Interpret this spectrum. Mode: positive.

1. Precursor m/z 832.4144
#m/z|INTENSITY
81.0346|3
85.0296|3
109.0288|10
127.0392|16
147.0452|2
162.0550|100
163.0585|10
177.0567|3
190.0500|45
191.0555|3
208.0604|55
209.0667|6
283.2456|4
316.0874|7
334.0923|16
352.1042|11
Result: Small ions: 127.0392 C6H7O3+, 109.0288 C6H5O2+. RT 3.3 min.

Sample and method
Organism or sample type: Zea mays
Instrument: Q-Exactive
Sample metadata: method: Q-Exactive LC-MS/MS; health: healthy
Data set: 3D-Maize I
Keywords: Maize, Metabolomics, LC-MS/MS
